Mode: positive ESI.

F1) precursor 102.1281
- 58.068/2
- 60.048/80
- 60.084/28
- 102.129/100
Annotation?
Tentative composition C6H16N+. RT 1.0 min.

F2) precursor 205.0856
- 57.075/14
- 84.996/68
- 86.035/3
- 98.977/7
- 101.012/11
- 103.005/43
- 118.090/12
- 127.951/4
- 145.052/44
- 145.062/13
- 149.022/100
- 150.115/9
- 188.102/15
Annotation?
Tentative composition C12H13O3+. A better scan would help confirm this. Much of the strong signal is not assigned to this ion. RT 1.0 min.

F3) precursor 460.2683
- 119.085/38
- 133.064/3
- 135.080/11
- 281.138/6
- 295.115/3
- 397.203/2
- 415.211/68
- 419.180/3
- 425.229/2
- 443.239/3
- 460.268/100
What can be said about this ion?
Tentative composition C26H38NO6+. RT 1.1 min.
Peak assignments: 460.268 precursor; 415.211 C24H31O6+ loss of C2H7N; 281.138 C15H21O5+ loss of C11H17NO; 135.080 C9H11O+; 119.085 C9H11+

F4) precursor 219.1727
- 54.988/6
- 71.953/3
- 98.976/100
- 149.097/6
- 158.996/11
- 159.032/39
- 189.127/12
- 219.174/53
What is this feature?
Tentative composition C15H23O+. The call may need more than this one scan. Much of the strong signal is not assigned to this ion. RT 1.1 min.

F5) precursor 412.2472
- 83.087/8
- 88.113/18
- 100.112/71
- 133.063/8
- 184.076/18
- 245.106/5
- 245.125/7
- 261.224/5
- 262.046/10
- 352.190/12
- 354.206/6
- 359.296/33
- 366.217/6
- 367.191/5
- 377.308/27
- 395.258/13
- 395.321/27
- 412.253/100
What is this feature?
Fragments with one fitting formula: 100.112 C6H14N+, 88.113 C5H14N+. RT 1.1 min.

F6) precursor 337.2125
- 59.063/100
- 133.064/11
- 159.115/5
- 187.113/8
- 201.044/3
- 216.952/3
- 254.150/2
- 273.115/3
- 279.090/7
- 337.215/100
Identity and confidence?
Tentative composition C18H34KO3+. Another ion of the same compound would help confirm this. RT 1.1 min.

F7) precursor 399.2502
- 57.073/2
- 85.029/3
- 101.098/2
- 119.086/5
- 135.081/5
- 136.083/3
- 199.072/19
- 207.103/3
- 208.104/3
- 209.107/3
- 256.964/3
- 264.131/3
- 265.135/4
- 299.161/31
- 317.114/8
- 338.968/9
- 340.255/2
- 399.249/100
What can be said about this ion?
Tentatively Tri(butoxyethyl)phosphate, CCCCOCCOP(=O)(OCCOCCCC)OCCOCCCC (C18H39O7P, [M+H]+). RT 1.1 min.
Possible structures for C18H39O7P [M+H]+ (probability): Tri(butoxyethyl)phosphate, CCCCOCCOP(=O)(OCCOCCCC)OCCOCCCC (0.75); tris[1-(2-methylpropoxy)ethyl] phosphate, CC(C)COC(C)OP(=O)(OC(C)OCC(C)C)OC(C)OCC(C)C (0.04); something else (0.21)
Peak assignments: 399.249 precursor; 299.161 C12H28O6P+ loss of C6H12O; 199.072 C6H16O5P+; 135.081 C9H11O+; 119.086 C9H11+; 85.029 C4H5O2+

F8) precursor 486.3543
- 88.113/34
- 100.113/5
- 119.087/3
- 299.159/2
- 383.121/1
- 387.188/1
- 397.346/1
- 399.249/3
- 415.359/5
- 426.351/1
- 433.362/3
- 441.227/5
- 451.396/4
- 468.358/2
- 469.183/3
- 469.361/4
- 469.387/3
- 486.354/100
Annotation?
Fragments with one fitting formula: 100.113 C6H14N+, 88.113 C5H14N+. Tentative formulas, best first: C30H48NO4+ (35% of fragment height). RT 1.1 min.

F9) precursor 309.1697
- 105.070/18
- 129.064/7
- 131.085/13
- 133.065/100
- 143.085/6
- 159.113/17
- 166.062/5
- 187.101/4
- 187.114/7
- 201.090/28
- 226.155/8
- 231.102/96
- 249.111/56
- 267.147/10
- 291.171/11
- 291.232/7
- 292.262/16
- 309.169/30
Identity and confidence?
C17H25O5+; most likely C17H24O5 as [M+H]+. No structure assigned. RT 1.2 min.
Peak assignments: 309.169 precursor; 249.111 C14H17O4+ loss of C3H8O; 231.102 C14H15O3+ loss of C3H10O2; 143.085 C11H11+ loss of C6H14O5; 133.065 C9H9O+ loss of C8H16O4; 131.085 C10H11+ loss of C7H14O5; 105.070 C8H9+

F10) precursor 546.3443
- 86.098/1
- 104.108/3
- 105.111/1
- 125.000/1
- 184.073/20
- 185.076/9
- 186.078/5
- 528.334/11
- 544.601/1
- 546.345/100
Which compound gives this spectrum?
Tentative composition C28H51NO7P+. The selected precursor is its M+2 isotope peak. RT 1.2 min.

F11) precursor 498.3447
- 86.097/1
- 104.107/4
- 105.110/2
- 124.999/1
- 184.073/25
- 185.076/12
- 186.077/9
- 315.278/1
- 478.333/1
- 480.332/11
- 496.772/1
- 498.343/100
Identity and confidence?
The ion is C24H51NO7P+. The selected precursor is its M+2 isotope peak. RT 1.5 min.

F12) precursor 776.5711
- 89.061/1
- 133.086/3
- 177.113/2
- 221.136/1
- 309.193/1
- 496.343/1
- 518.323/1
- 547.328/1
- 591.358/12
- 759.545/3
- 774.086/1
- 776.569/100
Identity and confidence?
C38H82NO14+; most likely C38H78O14 as [M+NH4]+. No structure assigned. RT 1.5 min.
Possible structures for C38H78O14 [M+NH4]+ (probability): CCCCCCCCCCCCOCCOCCOCCOCCOCCOCCOCCOCCOCCOCCOCCOCCOCCO (0.21); something else (0.79)
Peak assignments: 776.569 precursor; 759.545 C38H79O14+ loss of NH3; 591.358 C26H55O14+ loss of C12H27N; 177.113 C8H17O4+; 133.086 C6H13O3+

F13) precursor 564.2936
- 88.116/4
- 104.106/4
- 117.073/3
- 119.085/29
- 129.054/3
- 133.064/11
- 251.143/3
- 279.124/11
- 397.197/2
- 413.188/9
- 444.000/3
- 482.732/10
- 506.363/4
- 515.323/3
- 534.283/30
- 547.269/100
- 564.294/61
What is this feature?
Tentative composition C33H42NO7+. RT 1.5 min.
Peak assignments: 564.294 precursor; 547.269 C33H39O7+ loss of NH3; 534.283 C32H40NO6+ loss of CH2O; 279.124 C15H19O5+; 133.064 C9H9O+; 119.085 C9H11+

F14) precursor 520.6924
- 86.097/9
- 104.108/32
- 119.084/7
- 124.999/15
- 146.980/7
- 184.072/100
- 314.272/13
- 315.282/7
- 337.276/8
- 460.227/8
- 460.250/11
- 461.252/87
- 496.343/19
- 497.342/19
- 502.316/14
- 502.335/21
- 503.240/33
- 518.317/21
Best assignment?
Fragments with one fitting formula: 104.108 C5H14NO+, 86.097 C5H12N+. Commonly read as 104.108 (choline), though other structures fit. RT 1.7 min.

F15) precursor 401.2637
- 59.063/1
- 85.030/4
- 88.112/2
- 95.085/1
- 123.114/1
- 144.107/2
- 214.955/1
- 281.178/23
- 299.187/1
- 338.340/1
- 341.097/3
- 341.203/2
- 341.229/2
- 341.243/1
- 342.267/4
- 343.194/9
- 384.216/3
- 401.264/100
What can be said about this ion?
Tentative composition C20H42KO5+. Another ion of the same compound would help confirm this. RT 1.7 min.

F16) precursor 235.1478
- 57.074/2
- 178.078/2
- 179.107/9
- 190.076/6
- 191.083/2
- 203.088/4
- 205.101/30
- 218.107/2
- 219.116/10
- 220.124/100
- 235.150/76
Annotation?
Tentative composition C18H19+. RT 1.8 min.
Peak assignments: 235.150 precursor; 220.124 C17H16+•; 219.116 C17H15+ loss of CH4; 205.101 C16H13+ loss of C2H6

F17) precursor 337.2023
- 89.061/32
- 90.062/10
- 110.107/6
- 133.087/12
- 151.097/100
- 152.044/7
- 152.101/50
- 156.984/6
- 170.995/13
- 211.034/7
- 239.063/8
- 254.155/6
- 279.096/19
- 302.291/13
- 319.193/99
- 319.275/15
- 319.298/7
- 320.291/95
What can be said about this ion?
Losses from the precursor: H2O to 319.193. Fragments with one fitting formula: 133.087 C6H13O3+. RT 1.9 min.

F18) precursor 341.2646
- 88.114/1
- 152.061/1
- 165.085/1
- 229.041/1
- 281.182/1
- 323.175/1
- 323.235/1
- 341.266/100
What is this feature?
The ion is C18H38NaO4+. Another ion of the same compound would help confirm this. RT 1.9 min.

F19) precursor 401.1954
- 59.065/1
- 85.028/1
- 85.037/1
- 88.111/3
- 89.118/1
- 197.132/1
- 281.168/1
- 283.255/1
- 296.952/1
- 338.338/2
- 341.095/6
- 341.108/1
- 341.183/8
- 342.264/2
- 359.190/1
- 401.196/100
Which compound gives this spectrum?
Fragments with one fitting formula: 88.111 C5H14N+, 85.028 C4H5O2+. RT 1.9 min.

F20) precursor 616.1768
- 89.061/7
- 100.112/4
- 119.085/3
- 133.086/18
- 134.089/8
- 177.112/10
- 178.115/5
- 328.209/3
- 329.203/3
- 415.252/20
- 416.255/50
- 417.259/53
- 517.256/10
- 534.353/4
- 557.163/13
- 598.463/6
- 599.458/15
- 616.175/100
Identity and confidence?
Fragments with one fitting formula: 133.086 C6H13O3+, 119.085 C9H11+, 100.112 C6H14N+. Commonly read as 133.086 (polyethylene glycol unit), though other structures fit. RT 1.9 min.

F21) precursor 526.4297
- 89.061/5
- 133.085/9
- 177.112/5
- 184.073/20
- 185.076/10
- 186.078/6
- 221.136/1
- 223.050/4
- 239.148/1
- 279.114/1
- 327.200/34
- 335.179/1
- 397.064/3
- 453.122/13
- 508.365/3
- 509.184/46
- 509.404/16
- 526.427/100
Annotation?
Losses from the precursor: NH3 to 509.404. Fragments with one fitting formula: 89.061 C4H9O2+. RT 2.1 min.

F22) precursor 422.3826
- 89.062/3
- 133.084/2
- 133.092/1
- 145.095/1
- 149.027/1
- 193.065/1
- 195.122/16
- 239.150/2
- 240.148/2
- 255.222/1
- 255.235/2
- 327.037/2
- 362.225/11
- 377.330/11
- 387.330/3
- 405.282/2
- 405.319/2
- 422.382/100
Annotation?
Tentative composition C23H52NO5+. The call may need more than this one scan. RT 2.1 min.

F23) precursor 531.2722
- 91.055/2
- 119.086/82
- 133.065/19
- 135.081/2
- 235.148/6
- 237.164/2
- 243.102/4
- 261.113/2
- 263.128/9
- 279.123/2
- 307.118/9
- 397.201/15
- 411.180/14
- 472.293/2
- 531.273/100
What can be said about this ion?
Tentative composition C33H39O6+. Another ion of the same compound would help confirm this. RT 2.1 min.
Peak assignments: 531.273 precursor; 411.180 C24H27O6+ loss of C9H12; 397.201 C24H29O5+ loss of C9H10O; 307.118 C16H19O6+; 263.128 C15H19O4+; 243.102 C15H15O3+; 235.148 C18H19+; 133.065 C9H9O+; 119.086 C9H11+

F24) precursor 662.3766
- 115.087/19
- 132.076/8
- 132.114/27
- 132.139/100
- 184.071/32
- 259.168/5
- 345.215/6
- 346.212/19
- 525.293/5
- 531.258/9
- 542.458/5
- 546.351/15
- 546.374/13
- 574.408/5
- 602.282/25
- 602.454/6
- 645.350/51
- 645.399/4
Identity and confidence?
Losses from the precursor: NH3 to 645.350. Fragments with one fitting formula: 132.139 C7H18NO+, 132.114 C5H14N3O+, 115.087 C5H11N2O+. Tentative formulas, best first: C36H53N3NaO7+ (75% of fragment height); C33H52N5O9+ (75% of fragment height). RT 2.2 min.

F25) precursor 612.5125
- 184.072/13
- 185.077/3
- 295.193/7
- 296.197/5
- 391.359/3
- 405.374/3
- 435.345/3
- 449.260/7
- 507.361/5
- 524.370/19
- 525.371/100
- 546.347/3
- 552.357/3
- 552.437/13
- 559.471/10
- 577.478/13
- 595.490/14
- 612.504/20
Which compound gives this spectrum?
Losses from the precursor: NH3 to 595.490, H2O + NH3 to 577.478. RT 2.3 min.

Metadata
Species: Rattus norvegicus
Study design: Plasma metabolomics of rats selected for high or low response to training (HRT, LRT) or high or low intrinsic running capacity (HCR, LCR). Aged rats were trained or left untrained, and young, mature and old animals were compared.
Sample: material: plasma; sex: Male; method: RP LC-QTOF; treatment: untrained control; strain: high capacity runner (HCR); time: 4 week of age
Dataset: Metabolomics Workbench ST000759 - GNPS - Age and exercise effect on metabolomics in rats
Tags: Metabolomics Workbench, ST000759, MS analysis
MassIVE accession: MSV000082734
